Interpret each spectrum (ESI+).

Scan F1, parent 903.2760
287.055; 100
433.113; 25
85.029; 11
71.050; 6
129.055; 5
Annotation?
Tentatively CC1OC(OCC2OC(OC3C(Oc4c(-c5ccc(O)cc5)oc5cc(OC6OC(C)C(O)C(O)C6O)cc(O)c5c4=O)OC(CO)C(O)C3O)C(O)C(O)C2O)C(O)C(O)C1O or a related isomer (C39H50O24, [M+H]+). Class: Flavonoids. (p = 0.53). tR 3.6 min.
Chance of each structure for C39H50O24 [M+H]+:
  CC1OC(Oc2c(-c3ccc(O)cc3)oc3cc(OC4OC(C)C(O)C(O)C4OC4OC(CO)C(O)C(O)C4OC4OC(CO)C(O)C(O)C4O)cc(O)c3c2=O)C(O)C(O)C1O, p=13%
  CC1OC(OCC2OC(OC3C(Oc4c(-c5ccc(O)cc5)oc5cc(OC6OC(C)C(O)C(O)C6O)cc(O)c5c4=O)OC(CO)C(O)C3O)C(O)C(O)C2O)C(O)C(O)C1O, p=8%
  CC1OC(OC2C(O)C(C)OC(Oc3cc(O)c4c(=O)c(OC5OC(COC6OC(CO)C(O)C(O)C6O)C(O)C(O)C5O)c(-c5ccc(O)cc5)oc4c3)C2O)C(O)C(O)C1O, p=7%
  CC1OC(Oc2cc(O)c3c(=O)c(OC4OC(C)C(OC5OC(CO)C(O)C(O)C5O)C(O)C4O)c(-c4ccc(O)cc4)oc3c2)C(O)C(O)C1OC1OC(CO)C(O)C(O)C1O, p=4%
  none of these, p=68%

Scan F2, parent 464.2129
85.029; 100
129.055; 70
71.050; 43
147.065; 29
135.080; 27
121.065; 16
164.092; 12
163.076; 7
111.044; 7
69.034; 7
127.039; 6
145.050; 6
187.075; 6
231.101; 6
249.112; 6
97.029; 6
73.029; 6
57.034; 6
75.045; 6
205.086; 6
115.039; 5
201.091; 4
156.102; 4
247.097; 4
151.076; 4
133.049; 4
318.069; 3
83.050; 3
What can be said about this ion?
Tentatively CC1OC(OCC2OC(OCCc3ccc(O)cc3)C(O)C(O)C2O)C(O)C(O)C1O or a related isomer (C20H30O11, [M+NH4]+). Class: Organooxygen compounds. (p = 0.51). tR 3.6 min.
Chance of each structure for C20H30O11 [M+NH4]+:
  crosatoside B, CC1OC(OC2C(OCCc3ccc(O)cc3)OC(CO)C(O)C2O)C(O)C(O)C1O, p=8%
  CC1OC(OCC2OC(Oc3ccc(CCO)cc3)C(O)C(O)C2O)C(O)C(O)C1O, p=7%
  CC1OC(OCC2OC(OCCc3ccc(O)cc3)C(O)C(O)C2O)C(O)C(O)C1O, p=5%
  none of these, p=80%

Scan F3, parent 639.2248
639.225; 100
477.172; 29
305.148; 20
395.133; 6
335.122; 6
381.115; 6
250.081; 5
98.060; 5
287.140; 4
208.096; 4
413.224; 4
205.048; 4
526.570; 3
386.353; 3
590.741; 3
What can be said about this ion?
Mass differences fit C6H10O5 to 477.172. Ion C28H40NaO15+, likely [M+Na]+ of C28H40O15; structure open. This scan alone may not settle the call. (p = 0.90). tR 3.7 min.
Chance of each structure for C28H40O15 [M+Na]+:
  COc1cc(CC(O)CO)cc(OC)c1OC(CO)C(O)c1cc(OC)c(OC2OC(CO)C(O)C(O)C2O)c(OC)c1 (in silico), p=13%
  none of these, p=87%

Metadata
Organism or sample type: Epiphyllum oxypetalum
Mass spectrometer: Orbitrap Fusion
Study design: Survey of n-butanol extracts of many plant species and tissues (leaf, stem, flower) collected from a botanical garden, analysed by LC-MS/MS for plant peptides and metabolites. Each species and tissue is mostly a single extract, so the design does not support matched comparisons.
Material: leaf
Setting: botanical garden, adult live plants
Data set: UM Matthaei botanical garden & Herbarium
